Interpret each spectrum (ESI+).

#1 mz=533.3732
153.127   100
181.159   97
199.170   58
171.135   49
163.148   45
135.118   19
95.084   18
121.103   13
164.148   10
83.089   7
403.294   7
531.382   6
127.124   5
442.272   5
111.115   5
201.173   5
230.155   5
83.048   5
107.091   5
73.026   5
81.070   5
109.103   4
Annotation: C28H53O9+; most likely C28H52O9 as [M+H]+. No structure assigned. Likely class: Fatty Acyls. Estimated probability 0.95. Eluted at 5.8 min.
Candidates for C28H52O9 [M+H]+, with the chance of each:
CCCCCCCCCC(CC(=O)O)OC(=O)CC(CCCCCCC)OC1OC(C)C(O)C(O)C1O 0.30
CCCCCCCCCC(CC(=O)OC(CCCCCCC)CC(=O)O)OC1OC(C)C(O)C(O)C1O 0.25
other 0.45

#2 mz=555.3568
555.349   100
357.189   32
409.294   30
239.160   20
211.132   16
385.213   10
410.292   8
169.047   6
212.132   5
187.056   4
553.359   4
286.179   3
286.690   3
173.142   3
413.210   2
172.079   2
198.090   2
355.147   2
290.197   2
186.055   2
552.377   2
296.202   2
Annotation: Precursor loses C6H10O4 to 409.294. [M+Na]+ of C28H52O9; a weak lead is CCCCCCCCCC(CC(=O)O)OC(=O)CC(CCCCCCC)OC1OC(C)C(O)C(O)C1O or something close to it. Likely class: Fatty Acyls. Estimated probability 0.51. Eluted at 5.8 min.
Candidates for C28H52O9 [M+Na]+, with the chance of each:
CCCCCCCCCC(CC(=O)O)OC(=O)CC(CCCCCCC)OC1OC(C)C(O)C(O)C1O 0.41
CCCCCCCCCC(CC(=O)OC(CCCCCCC)CC(=O)O)OC1OC(C)C(O)C(O)C1O 0.14
other 0.45

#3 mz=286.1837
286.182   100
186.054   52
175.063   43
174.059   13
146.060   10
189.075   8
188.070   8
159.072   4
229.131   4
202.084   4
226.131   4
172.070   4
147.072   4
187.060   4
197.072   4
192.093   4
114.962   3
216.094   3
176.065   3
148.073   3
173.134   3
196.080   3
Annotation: Probably not a sample metabolite as such: calcium adduct ion, CaC17H28N+. Estimated probability 0.58. Eluted at 5.8 min.

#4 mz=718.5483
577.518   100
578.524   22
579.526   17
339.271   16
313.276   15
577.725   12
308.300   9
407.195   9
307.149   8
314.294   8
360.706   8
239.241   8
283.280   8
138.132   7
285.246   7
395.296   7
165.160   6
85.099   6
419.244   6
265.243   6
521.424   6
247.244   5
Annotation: Tentative composition C39H77NO8P+. Likely class: Glycerophospholipids. A better scan would help confirm this. Estimated probability 0.87. Eluted at 5.9 min.

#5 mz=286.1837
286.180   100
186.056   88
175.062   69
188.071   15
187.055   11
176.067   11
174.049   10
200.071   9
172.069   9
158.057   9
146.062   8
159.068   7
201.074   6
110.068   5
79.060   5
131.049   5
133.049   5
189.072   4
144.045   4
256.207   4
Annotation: Probably not a sample metabolite as such: calcium adduct ion, CaC15H29NNa+. Estimated probability 0.79. Eluted at 5.9 min.

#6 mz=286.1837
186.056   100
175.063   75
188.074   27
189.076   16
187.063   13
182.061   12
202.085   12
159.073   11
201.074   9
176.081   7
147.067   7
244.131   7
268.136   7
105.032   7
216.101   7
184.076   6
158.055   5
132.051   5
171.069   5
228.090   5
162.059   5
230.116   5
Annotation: Probably not a sample metabolite as such: calcium adduct ion, CaC17H28N+. Estimated probability 0.60. Eluted at 6.0 min.

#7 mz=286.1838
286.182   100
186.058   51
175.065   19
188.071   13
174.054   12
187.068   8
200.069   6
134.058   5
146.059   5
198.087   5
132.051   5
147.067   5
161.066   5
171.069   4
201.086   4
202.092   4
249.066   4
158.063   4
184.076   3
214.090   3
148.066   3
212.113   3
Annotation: Tentative composition C18H24NO2+. A better scan would help confirm this. Eluted at 6.0 min.

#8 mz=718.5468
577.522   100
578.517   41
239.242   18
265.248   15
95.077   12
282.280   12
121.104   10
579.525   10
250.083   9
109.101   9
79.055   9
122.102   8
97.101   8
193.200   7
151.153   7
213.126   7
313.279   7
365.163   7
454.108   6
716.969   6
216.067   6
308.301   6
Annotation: Precursor loses C2H8NO4P to 577.522. A weak lead: PE 34:1, C39H76NO8P, [M+H]+. A better scan would help confirm this. Estimated probability 0.51. Eluted at 6.0 min.

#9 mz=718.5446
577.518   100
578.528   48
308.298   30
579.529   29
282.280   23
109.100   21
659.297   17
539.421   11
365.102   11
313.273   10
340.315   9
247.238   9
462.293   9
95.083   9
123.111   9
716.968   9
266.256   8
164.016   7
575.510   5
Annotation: Precursor loses C2H8NO4P to 577.518. A weak lead: PE 34:1, C39H76NO8P, [M+H]+. A better scan would help confirm this. Estimated probability 0.57. Eluted at 6.0 min.

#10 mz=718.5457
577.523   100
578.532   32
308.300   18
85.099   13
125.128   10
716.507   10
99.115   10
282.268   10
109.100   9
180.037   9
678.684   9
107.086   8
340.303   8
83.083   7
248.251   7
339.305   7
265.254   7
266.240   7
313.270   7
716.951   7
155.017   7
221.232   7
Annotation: Precursor loses C2H8NO4P to 577.523. C39H77NO8P+; most likely C39H76NO8P as [M+H]+. No structure assigned. Likely class: Glycerophospholipids. Estimated probability 0.74. Eluted at 6.1 min.

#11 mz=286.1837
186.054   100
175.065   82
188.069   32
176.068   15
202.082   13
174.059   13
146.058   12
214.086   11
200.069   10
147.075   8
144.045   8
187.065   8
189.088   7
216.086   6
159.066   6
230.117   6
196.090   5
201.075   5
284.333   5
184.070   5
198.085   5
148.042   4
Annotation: Probably not a sample metabolite as such: calcium adduct ion, CaC15H29NNa+. Estimated probability 0.79. Eluted at 6.1 min.

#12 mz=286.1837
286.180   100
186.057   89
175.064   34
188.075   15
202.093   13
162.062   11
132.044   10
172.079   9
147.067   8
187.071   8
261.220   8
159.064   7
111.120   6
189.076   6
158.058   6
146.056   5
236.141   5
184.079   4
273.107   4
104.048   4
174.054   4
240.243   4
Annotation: Probably not a sample metabolite as such: calcium adduct ion, CaC17H28N+. Estimated probability 0.81. Eluted at 6.1 min.

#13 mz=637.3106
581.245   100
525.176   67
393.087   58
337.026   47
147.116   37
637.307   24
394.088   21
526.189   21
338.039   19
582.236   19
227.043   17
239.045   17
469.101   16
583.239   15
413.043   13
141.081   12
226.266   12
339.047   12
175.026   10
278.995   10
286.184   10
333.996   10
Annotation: Precursor loses C4H8 to 581.245. Tentative composition C23H46N6NaO13+. A better scan would help confirm this. Estimated probability 0.77. Eluted at 6.1 min.

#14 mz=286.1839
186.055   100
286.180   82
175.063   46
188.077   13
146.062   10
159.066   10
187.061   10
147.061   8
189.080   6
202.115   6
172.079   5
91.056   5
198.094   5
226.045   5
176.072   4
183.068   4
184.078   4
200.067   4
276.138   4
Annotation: Probably not a sample metabolite as such: calcium adduct ion, CaC14H30O3+. Estimated probability 0.54. Eluted at 6.2 min.

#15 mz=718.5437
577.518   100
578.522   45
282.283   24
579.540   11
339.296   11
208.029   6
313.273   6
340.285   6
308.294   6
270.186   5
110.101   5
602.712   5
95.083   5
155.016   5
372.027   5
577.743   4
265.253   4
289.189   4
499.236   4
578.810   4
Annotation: Precursor loses C2H8NO4P to 577.518. C39H77NO8P+; most likely C39H76NO8P as [M+H]+. No structure assigned. A better scan would help confirm this. Estimated probability 0.74. Eluted at 6.2 min.

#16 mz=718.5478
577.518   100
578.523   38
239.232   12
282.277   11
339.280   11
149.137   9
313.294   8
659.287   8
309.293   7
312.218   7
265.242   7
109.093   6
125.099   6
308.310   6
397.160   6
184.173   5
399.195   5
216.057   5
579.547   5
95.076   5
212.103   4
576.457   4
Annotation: Tentative composition C39H77NO8P+. A better scan would help confirm this. Estimated probability 0.78. Eluted at 6.2 min.

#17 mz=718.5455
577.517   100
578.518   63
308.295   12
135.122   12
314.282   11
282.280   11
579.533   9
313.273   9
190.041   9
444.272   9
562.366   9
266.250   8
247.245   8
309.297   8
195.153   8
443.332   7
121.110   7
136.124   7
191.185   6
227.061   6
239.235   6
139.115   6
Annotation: Tentative composition C39H77NO8P+. Estimated probability 0.58. Eluted at 6.3 min.

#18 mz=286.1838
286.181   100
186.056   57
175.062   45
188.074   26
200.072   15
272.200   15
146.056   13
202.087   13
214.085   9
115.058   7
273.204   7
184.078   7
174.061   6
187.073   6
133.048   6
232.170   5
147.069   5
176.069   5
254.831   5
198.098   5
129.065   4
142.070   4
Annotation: Tentative composition C18H24NO2+. A better scan would help confirm this. Estimated probability 0.69. Eluted at 6.3 min.
Candidates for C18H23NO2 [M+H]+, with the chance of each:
1-hydroxy-2-(non-1-en-1-yl)quinolin-4-one, CCCCCCCC=Cc1cc(=O)c2ccccc2n1O 0.08
CCCCCC=CCc1c(C)c(O)c2ccccc2[n+]1[O-] 0.04
other 0.88

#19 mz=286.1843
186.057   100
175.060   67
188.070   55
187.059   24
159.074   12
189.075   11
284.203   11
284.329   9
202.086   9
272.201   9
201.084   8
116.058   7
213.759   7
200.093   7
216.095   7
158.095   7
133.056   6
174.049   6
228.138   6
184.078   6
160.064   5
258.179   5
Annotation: Probably not a sample metabolite as such: calcium adduct ion, CaC17H28N+. Estimated probability 0.60. Eluted at 6.3 min.

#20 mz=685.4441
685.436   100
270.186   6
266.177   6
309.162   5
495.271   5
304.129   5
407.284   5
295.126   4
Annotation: Tentative composition C42H63NaO4P+. This ion alone may not settle the call. Estimated probability 0.76. Eluted at 6.3 min.

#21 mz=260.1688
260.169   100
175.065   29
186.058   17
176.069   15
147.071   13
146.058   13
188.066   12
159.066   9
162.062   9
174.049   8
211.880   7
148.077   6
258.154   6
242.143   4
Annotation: Probably not a sample metabolite as such: calcium adduct ion, CaC15H26N+. A better scan would help confirm this. Estimated probability 0.63. Eluted at 6.3 min.

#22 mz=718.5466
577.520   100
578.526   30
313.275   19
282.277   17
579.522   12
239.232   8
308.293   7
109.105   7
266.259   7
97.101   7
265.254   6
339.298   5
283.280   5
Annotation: Precursor loses C2H8NO4P to 577.520. A weak lead: PE 34:1, C39H76NO8P, [M+H]+. A better scan would help confirm this. Estimated probability 0.63. Eluted at 6.4 min.

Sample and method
Species: Pseudomonas aeruginosa
Mass spectrometer: microTOF LC
Preparation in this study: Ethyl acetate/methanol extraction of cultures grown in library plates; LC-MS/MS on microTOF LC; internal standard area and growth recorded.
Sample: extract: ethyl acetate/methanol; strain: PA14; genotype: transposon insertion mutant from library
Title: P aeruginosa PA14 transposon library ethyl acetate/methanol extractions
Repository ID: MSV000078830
